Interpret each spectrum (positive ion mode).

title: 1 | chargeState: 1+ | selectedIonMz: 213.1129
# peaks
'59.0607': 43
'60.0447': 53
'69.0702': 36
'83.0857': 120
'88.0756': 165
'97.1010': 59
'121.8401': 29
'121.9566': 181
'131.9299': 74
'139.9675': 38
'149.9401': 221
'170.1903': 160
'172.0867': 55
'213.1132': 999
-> Best ion formula, uncertain: C12H13N4+. Another ion of the same compound would help confirm this. Retention 3.3 min.

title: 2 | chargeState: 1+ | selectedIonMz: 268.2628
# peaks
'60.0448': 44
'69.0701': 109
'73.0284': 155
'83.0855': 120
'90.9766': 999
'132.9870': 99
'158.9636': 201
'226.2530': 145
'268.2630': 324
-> Best ion formula, uncertain: C17H34NO+. The call may need more than this one scan. Some main peaks are unassigned, so the spectrum may be mixed. Retention 3.2 min.

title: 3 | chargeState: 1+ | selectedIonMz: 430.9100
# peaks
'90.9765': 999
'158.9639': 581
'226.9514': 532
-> Reads as inorganic or metal-containing ion. Retention 3.2 min.

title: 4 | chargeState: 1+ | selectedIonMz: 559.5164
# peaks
'50.0592': 27
'59.0606': 40 C2H7N2+
'90.9767': 64
'101.0708': 315 C4H9N2O+
'129.1109': 36
'158.9644': 41
'160.1868': 39
'168.8869': 36
'184.1533': 37
'421.2865': 38
'559.5161': 999 precursor
-> [M+Na]+ of C34H68N2O2; a weak lead is N-[2-(hexadecanoylamino)ethyl]hexadecanamide, CCCCCCCCCCCCCCCC(=O)NCCNC(=O)CCCCCCCCCCCCCCC or something close to it. Another ion of the same compound would help confirm this. Retention 3.1 min.

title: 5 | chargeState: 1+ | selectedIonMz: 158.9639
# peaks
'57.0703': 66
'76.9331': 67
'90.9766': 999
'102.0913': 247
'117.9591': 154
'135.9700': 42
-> Reads as inorganic or metal-containing ion. This scan alone may not settle the call. Retention 3.1 min.

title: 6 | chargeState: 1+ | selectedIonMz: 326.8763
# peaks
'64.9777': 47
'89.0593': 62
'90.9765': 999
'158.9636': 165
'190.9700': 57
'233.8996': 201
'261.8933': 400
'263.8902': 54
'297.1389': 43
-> Reads as inorganic or metal-containing ion. Retention 3.2 min.

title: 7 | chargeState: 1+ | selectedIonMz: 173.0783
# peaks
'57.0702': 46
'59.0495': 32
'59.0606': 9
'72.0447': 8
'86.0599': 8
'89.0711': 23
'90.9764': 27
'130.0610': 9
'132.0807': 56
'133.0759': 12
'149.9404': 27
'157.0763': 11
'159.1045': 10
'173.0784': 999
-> Best ion formula, uncertain: C6H14NaO4+. Retention 3.1 min.

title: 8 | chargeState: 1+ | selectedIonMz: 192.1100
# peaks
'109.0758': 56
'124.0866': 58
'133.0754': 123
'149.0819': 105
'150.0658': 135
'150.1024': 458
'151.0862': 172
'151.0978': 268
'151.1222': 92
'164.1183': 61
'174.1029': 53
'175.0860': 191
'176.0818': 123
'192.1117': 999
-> Low-mass fragments fit 109.0758 C6H9N2+. No confident formula. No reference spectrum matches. Retention 3.1 min.

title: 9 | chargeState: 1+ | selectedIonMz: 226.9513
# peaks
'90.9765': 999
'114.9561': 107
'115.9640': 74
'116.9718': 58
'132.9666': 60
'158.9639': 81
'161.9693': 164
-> Reads as inorganic or metal-containing ion. Retention 3.2 min.

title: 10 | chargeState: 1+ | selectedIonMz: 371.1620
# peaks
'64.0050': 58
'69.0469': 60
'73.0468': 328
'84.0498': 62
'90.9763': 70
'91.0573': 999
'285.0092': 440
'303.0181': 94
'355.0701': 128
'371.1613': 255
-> Reads as siloxane background ion. Retention 3.2 min.

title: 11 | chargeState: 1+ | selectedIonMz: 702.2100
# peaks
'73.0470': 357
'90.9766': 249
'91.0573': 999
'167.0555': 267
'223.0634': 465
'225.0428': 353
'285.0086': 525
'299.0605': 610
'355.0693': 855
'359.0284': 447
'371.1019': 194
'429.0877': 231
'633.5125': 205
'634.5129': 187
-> Reads as siloxane background ion. Retention 3.1 min.

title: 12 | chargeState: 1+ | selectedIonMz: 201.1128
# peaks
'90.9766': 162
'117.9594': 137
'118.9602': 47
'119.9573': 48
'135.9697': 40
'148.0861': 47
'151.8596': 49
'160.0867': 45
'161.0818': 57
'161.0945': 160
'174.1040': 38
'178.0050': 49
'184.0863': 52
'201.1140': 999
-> Composition C11H13N4+; not identified further. This scan alone may not settle the call. Retention 3.2 min.

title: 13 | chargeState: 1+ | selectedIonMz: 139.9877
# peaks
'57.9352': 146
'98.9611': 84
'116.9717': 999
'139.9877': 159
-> Reads as nickel adduct ion (NiC4H6N2+). Retention 3.3 min.

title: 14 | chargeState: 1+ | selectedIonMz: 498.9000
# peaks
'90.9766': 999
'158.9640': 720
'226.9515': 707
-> Reads as salt cluster ion (C7H3O10F6Na6+). Retention 3.2 min.

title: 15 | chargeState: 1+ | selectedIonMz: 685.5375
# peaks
'57.0703': 238 C4H9+
'67.0545': 283 C5H7+
'69.0701': 176 C5H9+
'71.0493': 493 C4H7O+
'71.0857': 218 C5H11+
'81.0699': 400 C6H9+
'83.0855': 200 C6H11+
'95.0854': 440 C7H11+
'109.1011': 218 C8H13+
'383.3150': 243
'405.2970': 169
'407.3148': 178
'429.2970': 204 C25H42NaO4+
'685.5370': 999 precursor
-> Likely formula C41H74O6 ([M+Na]+, ion C41H74NaO6+). Retention 3.2 min.

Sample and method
Acquired on: Q Exactive
Run type: blank
Method: C18 RP-UHPLC positive, Q Exactive
Dataset: cheese cultures - Jan 2018
